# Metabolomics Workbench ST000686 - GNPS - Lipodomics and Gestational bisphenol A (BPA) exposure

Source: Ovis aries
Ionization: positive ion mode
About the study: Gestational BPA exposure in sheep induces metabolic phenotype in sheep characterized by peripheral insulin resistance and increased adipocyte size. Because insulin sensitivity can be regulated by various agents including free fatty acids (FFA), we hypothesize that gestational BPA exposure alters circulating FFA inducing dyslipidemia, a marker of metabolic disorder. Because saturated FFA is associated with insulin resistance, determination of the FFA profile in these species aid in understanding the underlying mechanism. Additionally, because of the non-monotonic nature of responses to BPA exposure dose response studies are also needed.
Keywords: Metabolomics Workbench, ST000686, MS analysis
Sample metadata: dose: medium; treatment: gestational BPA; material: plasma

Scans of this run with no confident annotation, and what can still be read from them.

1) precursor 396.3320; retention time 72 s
70-100%: m/z 135.0795 [C9H11O+]	207.1007	263.1278	379.3050 [C20H43O6+ (loss of NH3)]
30-70%: m/z 119.0849 [C9H11+]	133.0642 [C9H9O+]	239.1478 [C10H23O6+]	396.3318 [C20H46NO6+ precursor]
10-30%: m/z 107.0848 [C8H11+]	145.1001 [C11H13+]	149.0955 [C10H13O+]	157.1001 [C12H13+]	161.0962 [C11H13O+]	199.1088
ID: C20H46NO6+; most likely C20H42O6 as [M+NH4]+. No structure assigned. Likely class: Organooxygen compounds.
Candidates for C20H42O6 [M+NH4]+, with the chance of each: 0.47 2-[2-[2-[2-(2-decoxyethoxy)ethoxy]ethoxy]ethoxy]ethanol, CCCCCCCCCCOCCOCCOCCOCCOCCO; 0.53 not listed

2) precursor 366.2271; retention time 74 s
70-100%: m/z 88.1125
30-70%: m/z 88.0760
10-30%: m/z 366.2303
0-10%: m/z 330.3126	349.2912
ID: Tentative formulas, best first: C20H32NO5+ 0.70. Assuming C20H32NO5+: assigned ions: 88.1125 C5H14N+, 88.0760 C4H10NO+.

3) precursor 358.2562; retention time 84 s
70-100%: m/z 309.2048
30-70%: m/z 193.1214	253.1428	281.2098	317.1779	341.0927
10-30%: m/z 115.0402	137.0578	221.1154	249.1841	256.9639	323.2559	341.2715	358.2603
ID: Ion formula probably C19H36NO5+.

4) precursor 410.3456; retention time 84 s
70-100%: m/z 239.1469 [C10H23O6+]	393.3204 [C21H45O6+ (loss of NH3)]	410.3457 [C21H48NO6+ precursor]
10-30%: m/z 89.0607	133.0847	350.1651
0-10%: m/z 88.0811	177.1104	195.1223 [C8H19O5+]	224.1477 [C9H22NO5+]	267.1582	268.1603
ID: Tentatively 2-[2-[2-[2-(2-undecoxyethoxy)ethoxy]ethoxy]ethoxy]ethanol, CCCCCCCCCCCOCCOCCOCCOCCOCCO or a related isomer (C21H44O6, [M+NH4]+). Likely class: Organooxygen compounds.
Candidates for C21H44O6 [M+NH4]+, with the chance of each: 0.55 2-[2-[2-[2-(2-undecoxyethoxy)ethoxy]ethoxy]ethoxy]ethanol, CCCCCCCCCCCOCCOCCOCCOCCOCCO; 0.06 CCCCCCCCCC(C)OCCOCCOCCOCCOCCO; 0.05 CCCCCCCC(C)CCOCCOCCOCCOCCOCCO; 0.05 CCCCCCCCC(C)COCCOCCOCCOCCOCCO; 0.29 not listed

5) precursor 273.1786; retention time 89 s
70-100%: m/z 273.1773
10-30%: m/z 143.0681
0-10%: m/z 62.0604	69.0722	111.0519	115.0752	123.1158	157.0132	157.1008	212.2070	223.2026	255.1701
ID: Low-mass fragments fit 123.1158 C9H15+, 62.0604 C2H8NO+.

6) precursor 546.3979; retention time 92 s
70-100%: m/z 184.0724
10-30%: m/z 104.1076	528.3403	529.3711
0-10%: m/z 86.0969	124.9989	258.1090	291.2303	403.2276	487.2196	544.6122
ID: Mass differences fit NH3 to 529.3711. Low-mass fragments fit 104.1076 C5H14NO+.

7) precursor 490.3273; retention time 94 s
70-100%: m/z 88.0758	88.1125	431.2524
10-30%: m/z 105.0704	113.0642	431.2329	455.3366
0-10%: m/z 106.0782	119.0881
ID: Mass differences fit C3H9N to 431.2524. Low-mass fragments fit 105.0704 C8H9+, 88.1125 C5H14N+, 88.0758 C4H10NO+. Tentative formulas, best first: C23H50NNaO6P+ 0.19.

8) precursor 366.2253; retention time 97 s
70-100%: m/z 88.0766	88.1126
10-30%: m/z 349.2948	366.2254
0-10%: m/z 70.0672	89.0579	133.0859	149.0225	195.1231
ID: Low-mass fragments fit 133.0859 C6H13O3+, 88.1126 C5H14N+.

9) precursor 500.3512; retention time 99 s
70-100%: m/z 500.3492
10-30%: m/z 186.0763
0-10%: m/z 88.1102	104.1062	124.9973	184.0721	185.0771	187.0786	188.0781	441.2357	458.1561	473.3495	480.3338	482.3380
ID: Mass differences fit H2O to 482.3380. Low-mass fragments fit 104.1062 C5H14NO+. Commonly read as 104.1062 (choline), though other structures fit.

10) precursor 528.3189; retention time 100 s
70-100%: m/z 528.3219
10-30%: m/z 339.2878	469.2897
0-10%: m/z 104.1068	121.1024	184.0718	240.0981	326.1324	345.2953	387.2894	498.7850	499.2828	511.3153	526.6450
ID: Low-mass fragments fit 104.1068 C5H14NO+. Commonly read as 104.1068 (choline), though other structures fit.

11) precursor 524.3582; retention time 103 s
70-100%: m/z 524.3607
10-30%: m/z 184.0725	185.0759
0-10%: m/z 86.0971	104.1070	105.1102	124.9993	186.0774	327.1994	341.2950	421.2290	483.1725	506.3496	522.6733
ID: Ion formula probably C26H53NO7P+. What was isolated is the M+2 isotope of that ion.

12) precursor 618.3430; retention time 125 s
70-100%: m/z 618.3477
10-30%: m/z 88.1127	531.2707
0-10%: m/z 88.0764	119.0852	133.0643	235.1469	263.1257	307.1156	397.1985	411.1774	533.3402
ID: Low-mass fragments fit 119.0852 C9H11+, 88.1127 C5H14N+, 88.0764 C4H10NO+. Tentative formulas, best first: C37H48NO7+ 0.17.

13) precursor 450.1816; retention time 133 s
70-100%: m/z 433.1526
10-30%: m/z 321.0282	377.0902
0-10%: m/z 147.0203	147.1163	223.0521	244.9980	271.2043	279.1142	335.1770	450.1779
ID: Mass differences fit NH3 to 433.1526. Tentative formulas, best first: C27H29ClNO3+ 0.13; C23H29N3NaO3S+ 0.09.

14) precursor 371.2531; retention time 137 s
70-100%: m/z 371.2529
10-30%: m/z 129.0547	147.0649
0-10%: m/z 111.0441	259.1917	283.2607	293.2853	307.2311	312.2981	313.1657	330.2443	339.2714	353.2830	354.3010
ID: Low-mass fragments fit 129.0547 C6H9O3+, 111.0441 C6H7O2+.

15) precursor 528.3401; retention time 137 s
70-100%: m/z 469.2678 [C23H43NaO6P+ (loss of C3H9N)]	528.3400 [C26H52NNaO6P+ precursor]
0-10%: m/z 86.0992	104.1095	119.0877	146.9790	184.0720	185.0767	186.0766	360.1319	458.1543	468.2467	475.4494	486.2432
ID: C26H52NNaO6P+; most likely C26H52NO6P as [M+Na]+. No structure assigned. Likely class: Glycerophospholipids.

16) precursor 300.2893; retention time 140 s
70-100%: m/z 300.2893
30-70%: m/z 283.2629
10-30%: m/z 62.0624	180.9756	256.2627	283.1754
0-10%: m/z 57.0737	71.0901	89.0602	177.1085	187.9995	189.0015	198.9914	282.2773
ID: Tentatively Palmitoylethanolamide, CCCCCCCCCCCCCCCC(=O)NCCO or a related isomer (C18H37NO2, [M+H]+).

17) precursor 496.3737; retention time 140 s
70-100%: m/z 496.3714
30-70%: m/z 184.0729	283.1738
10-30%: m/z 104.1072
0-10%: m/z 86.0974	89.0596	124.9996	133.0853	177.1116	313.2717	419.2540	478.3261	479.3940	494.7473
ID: Ion formula probably C25H55NO6P+.

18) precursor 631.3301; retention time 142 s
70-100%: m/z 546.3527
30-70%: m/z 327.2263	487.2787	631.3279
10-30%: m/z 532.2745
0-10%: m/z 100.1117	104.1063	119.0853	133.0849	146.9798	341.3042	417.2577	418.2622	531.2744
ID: Low-mass fragments fit 119.0853 C9H11+, 100.1117 C6H14N+.

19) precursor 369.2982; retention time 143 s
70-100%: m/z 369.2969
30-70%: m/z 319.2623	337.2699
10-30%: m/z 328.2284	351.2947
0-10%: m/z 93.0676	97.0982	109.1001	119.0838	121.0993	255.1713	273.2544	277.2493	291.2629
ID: Mass differences fit CH4O to 337.2699. Low-mass fragments fit 109.1001 C8H13+.

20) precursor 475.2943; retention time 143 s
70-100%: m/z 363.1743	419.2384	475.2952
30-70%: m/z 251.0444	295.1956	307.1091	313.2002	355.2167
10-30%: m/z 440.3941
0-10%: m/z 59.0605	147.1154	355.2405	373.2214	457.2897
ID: The ion is C28H44O4P+. This scan alone may not settle the call.

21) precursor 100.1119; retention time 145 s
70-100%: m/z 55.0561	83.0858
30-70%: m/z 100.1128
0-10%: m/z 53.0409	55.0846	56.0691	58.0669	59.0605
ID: The ion is C6H14N+. This scan alone may not settle the call.

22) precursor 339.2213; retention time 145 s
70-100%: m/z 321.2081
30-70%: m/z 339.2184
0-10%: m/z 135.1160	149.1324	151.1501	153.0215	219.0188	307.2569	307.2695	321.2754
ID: Tentative formulas, best first: C17H31N4OS+ 0.43.

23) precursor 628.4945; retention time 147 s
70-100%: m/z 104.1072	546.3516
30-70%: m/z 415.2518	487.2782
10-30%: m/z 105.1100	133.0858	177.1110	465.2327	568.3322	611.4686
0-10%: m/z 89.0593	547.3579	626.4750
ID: Ion formula probably C32H70NO10+.

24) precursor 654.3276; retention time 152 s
70-100%: m/z 637.3033 [C33H51O8P2+ (loss of NH3)]
30-70%: m/z 581.2410 [C29H43O8P2+ (loss of C4H11N)]
10-30%: m/z 525.1784 [C25H35O8P2+]	654.3300 [C33H54NO8P2+ precursor]
0-10%: m/z 337.0228	393.0849
ID: [M+NH4]+ of C33H50O8P2; best candidate, uncertain: CC(C)(C)c1ccc(OP2(=O)OCC3(CO2)COP(=O)(Oc2ccc(C(C)(C)C)cc2C(C)(C)C)OC3)c(C(C)(C)C)c1.
Candidates for C33H50O8P2 [M+NH4]+, with the chance of each: 0.63 CC(C)(C)c1ccc(OP2(=O)OCC3(CO2)COP(=O)(Oc2ccc(C(C)(C)C)cc2C(C)(C)C)OC3)c(C(C)(C)C)c1; 0.37 not listed

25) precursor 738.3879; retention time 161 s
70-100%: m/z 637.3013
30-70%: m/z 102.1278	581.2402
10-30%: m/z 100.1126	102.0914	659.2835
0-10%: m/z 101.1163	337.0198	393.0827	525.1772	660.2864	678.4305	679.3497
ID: Low-mass fragments fit 102.1278 C6H16N+, 102.0914 C5H12NO+, 100.1126 C6H14N+.

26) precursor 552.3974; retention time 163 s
70-100%: m/z 552.4008 [C28H59NO7P+ precursor]
10-30%: m/z 184.0722 [C5H15NO4P+]
0-10%: m/z 86.0982	104.1069 [C5H14NO+]	124.9987	258.1099 [C8H21NO6P+]	369.3362 [C23H45O3+]	475.3181	534.3911 [C28H57NO6P+ (loss of H2O)]	550.6255
ID: C28H59NO7P+; most likely C28H58NO7P as [M+H]+. No structure assigned. Likely class: Glycerophospholipids.

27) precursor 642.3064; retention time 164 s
70-100%: m/z 525.1799 [C31H27NO7+•]	581.2395 [C35H35NO7+•]
30-70%: m/z 337.0229	393.0846 [C21H15NO7+•]	469.1171 [C27H19NO7+•]	582.2435 [C35H36NO7+ (loss of C3H8O)]
10-30%: m/z 526.1829	586.2540
0-10%: m/z 239.0456	413.0563	560.3681	585.2464 [C35H37O8+ (loss of C3H7N)]	625.4830	637.3016
ID: Tentatively Benzyl butyl phthalate, CCCCOC(=O)c1ccccc1C(=O)OCc1ccccc1 or a related isomer (C19H20O4, [2M+NH4]+). Another ion of the same compound would help confirm this.

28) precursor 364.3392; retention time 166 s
70-100%: m/z 151.0959 [C6H15O4+]
10-30%: m/z 89.0604	347.3143 [C20H43O4+ (loss of NH3)]	364.3407 [C20H46NO4+ precursor]
0-10%: m/z 133.0849
ID: Likely 2-[2-(2-tetradecoxyethoxy)ethoxy]ethanol, CCCCCCCCCCCCCCOCCOCCOCCO or a close isomer (C20H42O4, [M+NH4]+). Likely class: Organooxygen compounds.
Candidates for C20H42O4 [M+NH4]+, with the chance of each: 0.72 2-[2-(2-tetradecoxyethoxy)ethoxy]ethanol, CCCCCCCCCCCCCCOCCOCCOCCO; 0.28 not listed

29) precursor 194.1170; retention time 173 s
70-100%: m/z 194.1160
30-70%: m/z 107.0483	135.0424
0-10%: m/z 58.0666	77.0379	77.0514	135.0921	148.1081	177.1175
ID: Ion formula probably C11H16NO2+. This spectrum alone may not be enough to confirm it.
